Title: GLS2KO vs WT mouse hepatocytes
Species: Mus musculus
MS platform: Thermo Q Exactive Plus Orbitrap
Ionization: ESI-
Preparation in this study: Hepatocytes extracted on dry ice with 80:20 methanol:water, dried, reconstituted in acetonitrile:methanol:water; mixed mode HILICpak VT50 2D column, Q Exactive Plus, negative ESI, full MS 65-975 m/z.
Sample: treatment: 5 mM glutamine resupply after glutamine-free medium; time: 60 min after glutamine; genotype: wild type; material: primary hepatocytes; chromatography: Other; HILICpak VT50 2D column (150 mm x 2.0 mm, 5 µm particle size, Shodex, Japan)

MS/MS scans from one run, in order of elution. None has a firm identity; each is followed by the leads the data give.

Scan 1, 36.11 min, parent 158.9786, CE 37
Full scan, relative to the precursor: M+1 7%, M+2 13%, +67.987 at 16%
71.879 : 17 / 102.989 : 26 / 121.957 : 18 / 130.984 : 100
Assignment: Likely inorganic or metal-containing ion.

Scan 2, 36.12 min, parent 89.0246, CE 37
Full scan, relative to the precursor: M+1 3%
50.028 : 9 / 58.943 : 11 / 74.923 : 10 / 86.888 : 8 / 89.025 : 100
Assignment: Best ion formula, uncertain: C3H5O3-.

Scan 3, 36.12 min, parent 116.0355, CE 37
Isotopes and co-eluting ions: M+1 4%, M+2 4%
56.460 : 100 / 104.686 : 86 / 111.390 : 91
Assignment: Composition C4H6NO3-; not identified further. This scan alone may not settle the call. Much of the strong signal is not assigned to this ion.

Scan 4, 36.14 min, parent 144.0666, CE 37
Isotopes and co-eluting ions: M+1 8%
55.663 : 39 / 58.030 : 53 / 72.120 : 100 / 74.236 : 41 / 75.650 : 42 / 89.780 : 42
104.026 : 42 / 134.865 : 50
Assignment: C6H10NO3-; most likely C6H11NO3 as [M-H]-. No structure assigned. Much of the strong signal is not assigned to this ion.

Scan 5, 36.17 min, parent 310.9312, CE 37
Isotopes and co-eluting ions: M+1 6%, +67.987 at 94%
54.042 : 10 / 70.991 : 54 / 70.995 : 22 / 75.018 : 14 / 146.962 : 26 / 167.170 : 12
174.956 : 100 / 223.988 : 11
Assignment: Likely inorganic or metal-containing ion. This scan alone may not settle the call.

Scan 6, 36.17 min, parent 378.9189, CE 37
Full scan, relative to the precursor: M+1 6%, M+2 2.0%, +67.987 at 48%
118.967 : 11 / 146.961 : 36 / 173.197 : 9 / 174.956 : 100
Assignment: Likely inorganic or metal-containing ion. This scan alone may not settle the call.

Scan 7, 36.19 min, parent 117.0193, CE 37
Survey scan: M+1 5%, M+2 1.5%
66.742 : 10 / 72.505 : 18 / 73.030 : 100 (C3H5O2-)
Assignment: Composition C4H5O4-; not identified further. This scan alone may not settle the call.
Chance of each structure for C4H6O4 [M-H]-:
  4-hydroxyoxetane-2-carboxylic acid, O=C(O)C1CC(O)O1: 0.24
  2-hydroxy-2-(oxiran-2-yl)acetic acid, O=C(O)C(O)C1CO1: 0.03
  1-hydroxyethyl 2-oxoacetate, CC(O)OC(=O)C=O: 0.03
  other: 0.70

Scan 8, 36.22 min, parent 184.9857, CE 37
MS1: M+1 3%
78.959 : 79 (O3P-) / 96.970 : 100 (H2O4P-) / 98.971 : 6 / 107.079 : 6 / 122.159 : 5 / 126.905 : 25
171.015 : 7 / 183.120 : 7 / 184.986 : 11 (precursor)
Assignment: C3H6O7P-; most likely C3H7O7P as [M-H]-. No structure assigned.
Chance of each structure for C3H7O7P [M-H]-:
  3-phosphoglyceric acid, O=C(O)C(O)COP(=O)(O)O: 0.16
  2-phosphoglyceric acid, O=C(O)C(CO)OP(=O)(O)O: 0.07
  (1,2-dihydroxy-3-oxopropyl) dihydrogen phosphate, O=CC(O)C(O)OP(=O)(O)O: 0.03
  other: 0.74

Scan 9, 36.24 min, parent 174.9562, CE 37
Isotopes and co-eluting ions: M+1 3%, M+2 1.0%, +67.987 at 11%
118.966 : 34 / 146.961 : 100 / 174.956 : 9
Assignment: Likely inorganic or metal-containing ion.

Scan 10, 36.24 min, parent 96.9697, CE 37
57.923 : 9 / 78.959 : 100 (CClO2-)
Assignment: Best ion formula, uncertain: CH2ClO3-. This scan alone may not settle the call.
Chance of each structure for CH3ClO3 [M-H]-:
  chloromethanetriol, OC(O)(O)Cl: 0.26
  other: 0.74

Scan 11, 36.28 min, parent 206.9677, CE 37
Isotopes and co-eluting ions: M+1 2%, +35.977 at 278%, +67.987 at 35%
58.280 : 8 / 76.211 : 7 / 78.959 : 100 (O3P-) / 81.179 : 7 / 86.680 : 8 / 147.733 : 7
149.716 : 7 / 162.983 : 13 / 206.970 : 8
Assignment: C3H5NaO7P-; most likely C3H7O7P as [M+Na-2H]-. No structure assigned. This ion alone may not settle the call.

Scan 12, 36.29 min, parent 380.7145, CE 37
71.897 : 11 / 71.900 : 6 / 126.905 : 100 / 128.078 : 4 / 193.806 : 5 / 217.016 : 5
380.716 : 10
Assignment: Likely inorganic or metal-containing ion.

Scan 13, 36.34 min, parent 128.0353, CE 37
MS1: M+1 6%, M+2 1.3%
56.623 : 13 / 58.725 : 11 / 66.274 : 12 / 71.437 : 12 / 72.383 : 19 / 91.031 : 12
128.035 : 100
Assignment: Composition C5H6NO3-; not identified further. This scan alone may not settle the call.

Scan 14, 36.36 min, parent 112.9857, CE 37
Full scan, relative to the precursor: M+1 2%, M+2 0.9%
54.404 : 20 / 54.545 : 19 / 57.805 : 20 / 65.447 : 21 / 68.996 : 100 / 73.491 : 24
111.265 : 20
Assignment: Composition C2F3O2-; not identified further. This scan alone may not settle the call. Much of the strong signal is not assigned to this ion.

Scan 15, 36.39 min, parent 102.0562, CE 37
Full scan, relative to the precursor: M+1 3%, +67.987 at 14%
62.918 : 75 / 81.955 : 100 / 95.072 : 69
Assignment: Composition C4H8NO2-; not identified further. Much of the strong signal is not assigned to this ion.

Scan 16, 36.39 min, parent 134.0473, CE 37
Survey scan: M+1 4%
60.967 : 4 / 92.026 : 5 (C4H2N3-) / 101.918 : 5 / 107.037 : 37 (C4H3N4-) / 134.047 : 100 (precursor)
Assignment: Likely Adenine, Nc1nc[nH]c2ncnc1-2 (C5H5N5, [M-H]-).
Chance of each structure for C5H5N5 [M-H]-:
  Adenine, Nc1nc[nH]c2ncnc1-2: 0.72
  1H-Pyrazolo[3,4-d]pyrimidin-4-amine, Nc1ncnc2[nH]ncc12: 0.05
  other: 0.23

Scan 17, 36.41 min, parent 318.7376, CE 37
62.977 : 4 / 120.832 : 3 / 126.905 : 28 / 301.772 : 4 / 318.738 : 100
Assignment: Likely inorganic or metal-containing ion.

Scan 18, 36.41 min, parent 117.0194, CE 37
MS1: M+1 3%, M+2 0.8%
70.732 : 21 / 72.993 : 100 (C2HO3-) / 76.735 : 23
Assignment: C4H5O4-; most likely C4H6O4 as [M-H]-. No structure assigned. This scan alone may not settle the call.
Chance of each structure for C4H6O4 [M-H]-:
  Succinic acid, O=C(O)CCC(=O)O: 0.35
  Methylmalonic acid, CC(C(=O)O)C(=O)O: 0.05
  3-methoxyoxirane-2-carboxylic acid, COC1OC1C(=O)O: 0.04
  other: 0.56

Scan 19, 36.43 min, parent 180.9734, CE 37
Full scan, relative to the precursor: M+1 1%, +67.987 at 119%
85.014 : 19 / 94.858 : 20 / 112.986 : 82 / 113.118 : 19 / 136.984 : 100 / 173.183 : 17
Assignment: Likely inorganic or metal-containing ion.

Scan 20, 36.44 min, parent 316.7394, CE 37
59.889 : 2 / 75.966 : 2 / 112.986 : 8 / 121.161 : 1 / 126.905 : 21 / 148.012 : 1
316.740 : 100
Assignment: Likely inorganic or metal-containing ion.

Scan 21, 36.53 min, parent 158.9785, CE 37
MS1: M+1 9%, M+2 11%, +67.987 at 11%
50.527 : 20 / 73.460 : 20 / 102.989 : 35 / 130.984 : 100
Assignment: Probably not a sample metabolite as such: magnesium adduct ion, MgC3H3O6-.

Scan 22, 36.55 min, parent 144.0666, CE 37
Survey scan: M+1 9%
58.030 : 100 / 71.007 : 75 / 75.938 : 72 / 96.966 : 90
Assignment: C6H10NO3-; most likely C6H11NO3 as [M-H]-. No structure assigned. Much of the strong signal is not assigned to this ion.

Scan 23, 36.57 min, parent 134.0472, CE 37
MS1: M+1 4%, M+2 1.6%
60.635 : 5 / 66.528 : 5 / 70.216 : 5 / 92.026 : 6 (C4H2N3-) / 92.716 : 4 / 107.036 : 35 (C4H3N4-)
134.047 : 100 (precursor)
Assignment: [M-H]- of C5H5N5: Adenine, Nc1nc[nH]c2ncnc1-2.
Chance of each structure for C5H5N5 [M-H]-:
  Adenine, Nc1nc[nH]c2ncnc1-2: 0.95
  other: 0.05

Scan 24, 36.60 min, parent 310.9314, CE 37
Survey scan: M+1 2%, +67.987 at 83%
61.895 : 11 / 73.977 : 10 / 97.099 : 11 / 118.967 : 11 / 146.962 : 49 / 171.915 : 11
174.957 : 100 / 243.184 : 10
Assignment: Likely inorganic or metal-containing ion.

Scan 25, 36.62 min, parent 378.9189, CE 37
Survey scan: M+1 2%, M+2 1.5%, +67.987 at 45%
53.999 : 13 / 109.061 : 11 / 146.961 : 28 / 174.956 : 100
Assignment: Likely inorganic or metal-containing ion.

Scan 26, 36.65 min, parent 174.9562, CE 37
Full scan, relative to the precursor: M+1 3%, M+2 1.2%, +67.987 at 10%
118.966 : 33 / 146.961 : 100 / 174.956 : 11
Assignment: Likely inorganic or metal-containing ion.

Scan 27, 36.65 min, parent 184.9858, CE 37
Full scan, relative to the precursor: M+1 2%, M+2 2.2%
67.950 : 6 / 78.959 : 87 (O3P-) / 96.970 : 100 (H2O4P-) / 126.906 : 10
Assignment: C3H6O7P-; most likely C3H7O7P as [M-H]-. No structure assigned.
Chance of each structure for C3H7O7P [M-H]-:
  3-phosphoglyceric acid, O=C(O)C(O)COP(=O)(O)O: 0.16
  2-phosphoglyceric acid, O=C(O)C(CO)OP(=O)(O)O: 0.07
  (1,2-dihydroxy-3-oxopropyl) dihydrogen phosphate, O=CC(O)C(O)OP(=O)(O)O: 0.03
  other: 0.74

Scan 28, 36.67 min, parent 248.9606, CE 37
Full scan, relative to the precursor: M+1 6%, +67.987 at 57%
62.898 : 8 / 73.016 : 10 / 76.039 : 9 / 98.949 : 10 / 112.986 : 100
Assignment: Likely inorganic or metal-containing ion.

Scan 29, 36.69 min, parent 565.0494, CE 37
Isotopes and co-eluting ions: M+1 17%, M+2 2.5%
78.959 : 95 (O3P-) / 96.970 : 13 (H2O4P-) / 167.911 : 10 / 323.028 : 100 (C9H12N2O9P-)
Assignment: Likely Uridine diphosphate glucose, O=c1nc(O)ccn1C1OC(COP(=O)(O)OP(=O)(O)OC2OC(CO)C(O)C(O)C2O)C(O)C1O or a close isomer (C15H24N2O17P2, [M-H]-). Likely class: Pyrimidine nucleotides.
Chance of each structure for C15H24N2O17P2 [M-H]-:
  Uridine diphosphate glucose, O=c1nc(O)ccn1C1OC(COP(=O)(O)OP(=O)(O)OC2OC(CO)C(O)C(O)C2O)C(O)C1O: 0.74
  O=c1ccn(C2OC(COP(=O)(O)OP(=O)(O)OC3OC(C(O)CO)C(O)C3O)C(O)C2O)c(=O)[nH]1: 0.07
  O=CC(O)C(O)C(O)C(CO)OP(=O)(OCC1OC(n2ccc(=O)[nH]c2=O)C(O)C1O)OP(=O)(O)O: 0.04
  other: 0.15

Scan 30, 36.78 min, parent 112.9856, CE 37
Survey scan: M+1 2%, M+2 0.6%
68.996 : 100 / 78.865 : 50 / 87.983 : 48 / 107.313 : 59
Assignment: Composition C2F3O2-; not identified further. This scan alone may not settle the call. Much of the strong signal is not assigned to this ion.

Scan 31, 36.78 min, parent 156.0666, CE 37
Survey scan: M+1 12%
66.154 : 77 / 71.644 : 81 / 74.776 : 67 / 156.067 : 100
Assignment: Composition C7H10NO3-; not identified further. This ion alone may not settle the call. Much of the strong signal is not assigned to this ion.

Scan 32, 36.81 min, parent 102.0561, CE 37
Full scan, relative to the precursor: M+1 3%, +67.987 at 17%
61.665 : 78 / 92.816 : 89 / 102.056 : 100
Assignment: Best ion formula, uncertain: C4H8NO2-. May be an in-source fragment. Much of the strong signal is not assigned to this ion.

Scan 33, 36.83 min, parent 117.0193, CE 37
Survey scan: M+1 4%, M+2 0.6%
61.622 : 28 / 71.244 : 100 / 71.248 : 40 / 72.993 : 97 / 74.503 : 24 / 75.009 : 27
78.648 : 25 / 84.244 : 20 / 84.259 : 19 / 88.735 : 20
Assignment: C4H5O4-; most likely C4H6O4 as [M-H]-. No structure assigned. Much of the strong signal is not assigned to this ion.

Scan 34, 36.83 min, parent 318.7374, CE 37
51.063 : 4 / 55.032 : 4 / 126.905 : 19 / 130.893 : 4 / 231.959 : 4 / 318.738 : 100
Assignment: Likely inorganic or metal-containing ion.
